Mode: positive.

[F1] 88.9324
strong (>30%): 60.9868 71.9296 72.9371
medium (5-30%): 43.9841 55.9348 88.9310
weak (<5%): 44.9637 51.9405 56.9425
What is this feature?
Reads as inorganic or metal-containing ion.

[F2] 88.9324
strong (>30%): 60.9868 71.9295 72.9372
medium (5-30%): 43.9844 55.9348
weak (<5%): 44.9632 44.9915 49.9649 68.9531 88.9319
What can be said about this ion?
Reads as inorganic or metal-containing ion.

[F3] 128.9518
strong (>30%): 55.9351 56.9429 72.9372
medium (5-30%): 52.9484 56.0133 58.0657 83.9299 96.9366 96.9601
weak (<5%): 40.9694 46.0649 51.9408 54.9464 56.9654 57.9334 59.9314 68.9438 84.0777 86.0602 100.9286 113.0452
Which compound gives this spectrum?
Reads as inorganic or metal-containing ion.

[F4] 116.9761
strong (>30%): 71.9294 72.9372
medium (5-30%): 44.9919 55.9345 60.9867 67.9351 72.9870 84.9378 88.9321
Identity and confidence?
Reads as inorganic or metal-containing ion.

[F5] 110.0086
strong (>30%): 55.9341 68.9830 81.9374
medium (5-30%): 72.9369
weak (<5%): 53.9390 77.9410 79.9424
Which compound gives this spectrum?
Reads as inorganic or metal-containing ion.

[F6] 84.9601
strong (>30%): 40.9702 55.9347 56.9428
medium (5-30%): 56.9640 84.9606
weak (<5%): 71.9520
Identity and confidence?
Reads as inorganic or metal-containing ion.

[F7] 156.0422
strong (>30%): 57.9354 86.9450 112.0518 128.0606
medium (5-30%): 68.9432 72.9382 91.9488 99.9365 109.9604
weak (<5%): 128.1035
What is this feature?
Ion formula probably C3H11NO4P+. Some main peaks are unassigned, so the spectrum may be mixed.

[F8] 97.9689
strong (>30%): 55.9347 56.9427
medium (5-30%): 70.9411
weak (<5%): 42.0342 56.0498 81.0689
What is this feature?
Reads as inorganic or metal-containing ion.

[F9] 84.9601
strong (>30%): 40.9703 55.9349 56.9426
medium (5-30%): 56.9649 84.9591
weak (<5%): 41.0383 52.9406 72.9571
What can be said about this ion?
Reads as inorganic or metal-containing ion.

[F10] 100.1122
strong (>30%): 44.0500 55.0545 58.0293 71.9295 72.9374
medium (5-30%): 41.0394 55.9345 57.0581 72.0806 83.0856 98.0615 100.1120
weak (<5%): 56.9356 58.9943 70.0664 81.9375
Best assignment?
C6H14N+; most likely C6H13N as [M+H]+. No structure assigned. Some main peaks are unassigned, so the spectrum may be mixed.

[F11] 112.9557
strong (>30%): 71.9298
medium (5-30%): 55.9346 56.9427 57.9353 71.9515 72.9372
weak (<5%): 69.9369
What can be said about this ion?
Reads as inorganic or metal-containing ion.

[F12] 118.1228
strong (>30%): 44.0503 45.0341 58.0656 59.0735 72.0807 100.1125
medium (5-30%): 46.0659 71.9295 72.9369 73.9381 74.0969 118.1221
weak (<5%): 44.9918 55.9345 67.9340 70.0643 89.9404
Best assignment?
Likely N,N-Diethylethanolamine, CCN(CC)CCO (C6H15NO, [M+H]+). Class: Organonitrogen compounds.
Annotated peaks: 44.0503 = C2H6N+ loss of C4H10O; 45.0341 = C2H5O+ loss of C4H11N; 46.0659 = C2H8N+ loss of C4H8O; 58.0656 = C3H8N+ loss of C3H8O; 72.0807 = C4H10N+ loss of C2H6O; 74.0969 = C4H12N+ loss of C2H4O; 100.1125 = C6H14N+ loss of H2O; 118.1221 = C6H16NO+ (precursor)
Ranked candidates for C6H15NO [M+H]+: N,N-Diethylethanolamine, CCN(CC)CCO, p=79%; not listed, p=21%

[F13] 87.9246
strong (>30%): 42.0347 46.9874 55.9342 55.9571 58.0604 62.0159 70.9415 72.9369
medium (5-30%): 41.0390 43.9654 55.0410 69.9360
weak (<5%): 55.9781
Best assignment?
Reads as inorganic or metal-containing ion.

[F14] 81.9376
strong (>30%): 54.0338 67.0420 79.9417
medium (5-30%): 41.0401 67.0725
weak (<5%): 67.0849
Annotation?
Reads as inorganic or metal-containing ion. This scan alone may not settle the call.

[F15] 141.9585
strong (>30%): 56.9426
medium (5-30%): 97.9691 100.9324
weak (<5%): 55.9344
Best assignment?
Reads as inorganic or metal-containing ion.

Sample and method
Organism: Homo sapiens
Acquired on: 6545 Q-TOF LC/MS
Dose: 20 uL injection
Title: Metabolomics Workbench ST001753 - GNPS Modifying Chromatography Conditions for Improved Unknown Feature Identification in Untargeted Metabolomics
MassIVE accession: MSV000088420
